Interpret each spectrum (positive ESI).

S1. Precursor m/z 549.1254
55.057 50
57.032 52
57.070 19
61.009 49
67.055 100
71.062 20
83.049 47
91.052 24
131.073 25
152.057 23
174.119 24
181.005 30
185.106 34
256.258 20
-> Low-mass fragments fit 67.055 C5H7+, 57.070 C4H9+, 57.032 C3H5O+. It comes off at 137 s.

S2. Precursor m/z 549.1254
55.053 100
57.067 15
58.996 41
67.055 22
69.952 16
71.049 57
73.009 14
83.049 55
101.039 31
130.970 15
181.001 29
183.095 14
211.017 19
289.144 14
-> Low-mass fragments fit 67.055 C5H7+, 55.053 C4H7+. It comes off at 137 s.

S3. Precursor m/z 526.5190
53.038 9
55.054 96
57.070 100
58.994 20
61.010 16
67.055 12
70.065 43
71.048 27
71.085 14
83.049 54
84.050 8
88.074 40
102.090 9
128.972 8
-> Ranked ion formulas (unconfirmed): C33H68NO3+ (73% of fragment height). If right, neutral C33H67NO3, [M+H]+. Under C33H68NO3+: assigned ions: 102.090 C5H12NO+, 88.074 C4H10NO+, 83.049 C5H7O+, 71.085 C5H11+, 71.048 C4H7O+, 70.065 C4H8N+, 67.055 C5H7+, 57.070 C4H9+, 55.054 C4H7+, 53.038 C4H5+. It comes off at 137 s.

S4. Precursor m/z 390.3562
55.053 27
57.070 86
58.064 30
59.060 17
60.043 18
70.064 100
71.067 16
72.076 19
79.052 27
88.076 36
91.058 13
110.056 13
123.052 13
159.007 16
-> Low-mass fragments fit 88.076 C4H10NO+, 70.064 C4H8N+, 60.043 C2H6NO+, 59.060 C2H7N2+, 58.064 C3H8N+, 57.070 C4H9+, 55.053 C4H7+. Ranked ion formulas (unconfirmed): C22H48NO4+ (59% of fragment height). It comes off at 133 s.

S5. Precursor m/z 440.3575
55.053 15 C4H7+
57.070 100 C4H9+
58.071 7
69.067 4
71.086 16 C5H11+
72.088 2
89.059 10 C4H9O2+
90.068 3
107.082 3
145.090 5
147.088 5
163.083 3
218.111 2
310.110 3
-> Ion C22H50NO7+, likely [M+NH4]+ of C22H46O7; structure open. Class: Organooxygen compounds. (p = 0.83). It comes off at 140 s.
Chance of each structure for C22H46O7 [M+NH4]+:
- CCCCCCCCCCOCCOCCOCCOCCOCCOCCO (0.50)
- not listed (0.50)

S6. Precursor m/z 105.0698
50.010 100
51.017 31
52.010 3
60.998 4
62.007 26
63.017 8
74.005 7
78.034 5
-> Ion formula C8H9+; adduct and structure open. Some main peaks are unassigned, so the spectrum may be mixed. It comes off at 120 s.

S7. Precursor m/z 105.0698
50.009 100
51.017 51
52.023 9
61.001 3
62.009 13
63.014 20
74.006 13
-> Ion formula C8H9+; adduct and structure open. Some main peaks are unassigned, so the spectrum may be mixed. It comes off at 121 s.

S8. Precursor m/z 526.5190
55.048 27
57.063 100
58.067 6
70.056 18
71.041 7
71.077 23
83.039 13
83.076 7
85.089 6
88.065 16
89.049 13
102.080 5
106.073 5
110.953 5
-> Ion formula C33H68NO3+; adduct and structure open. This scan alone may not settle the call. Some main peaks are unassigned, so the spectrum may be mixed. It comes off at 139 s.

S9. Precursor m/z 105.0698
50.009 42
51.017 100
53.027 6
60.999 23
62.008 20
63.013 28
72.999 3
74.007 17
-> Ion formula C8H9+; adduct and structure open. Some main peaks are unassigned, so the spectrum may be mixed. It comes off at 121 s.

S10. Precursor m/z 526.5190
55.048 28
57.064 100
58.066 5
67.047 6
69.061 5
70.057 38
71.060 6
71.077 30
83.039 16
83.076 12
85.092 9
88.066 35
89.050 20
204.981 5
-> Ion formula C33H68NO3+; adduct and structure open. This scan alone may not settle the call. Some main peaks are unassigned, so the spectrum may be mixed. It comes off at 139 s.

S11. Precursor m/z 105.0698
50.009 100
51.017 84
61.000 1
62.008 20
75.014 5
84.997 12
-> Ion formula C8H9+; adduct and structure open. Some main peaks are unassigned, so the spectrum may be mixed. It comes off at 123 s.

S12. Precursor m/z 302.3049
55.042 23
55.054 15 C4H7+
56.049 20 C3H6N+
57.070 17 C4H9+
58.073 17
68.048 3
70.064 100 C4H8N+
75.029 33
116.053 18
234.084 10
-> Ion C18H40NO2+, likely [M+H]+ of C18H39NO2; structure open. Class: Organonitrogen compounds. (p = 0.89). It comes off at 130 s.

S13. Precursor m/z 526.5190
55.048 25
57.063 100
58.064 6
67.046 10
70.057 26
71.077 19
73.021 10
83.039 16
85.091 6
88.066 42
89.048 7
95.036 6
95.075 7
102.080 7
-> Ion formula C33H68NO3+; adduct and structure open. This scan alone may not settle the call. Some main peaks are unassigned, so the spectrum may be mixed. It comes off at 138 s.

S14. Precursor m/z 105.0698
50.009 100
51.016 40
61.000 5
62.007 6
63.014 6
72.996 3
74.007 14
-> Ion formula C8H9+; adduct and structure open. Some main peaks are unassigned, so the spectrum may be mixed. It comes off at 121 s.

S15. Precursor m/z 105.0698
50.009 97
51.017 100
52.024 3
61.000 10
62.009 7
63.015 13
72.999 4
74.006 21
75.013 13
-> Ion formula C8H9+; adduct and structure open. Some main peaks are unassigned, so the spectrum may be mixed. It comes off at 122 s.

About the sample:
Organism or sample type: Antarctic bacteria
Acquired on: Agilent QTOF
This injection: medium: M2; treatment: sodium nitroprusside (SNP)
Project: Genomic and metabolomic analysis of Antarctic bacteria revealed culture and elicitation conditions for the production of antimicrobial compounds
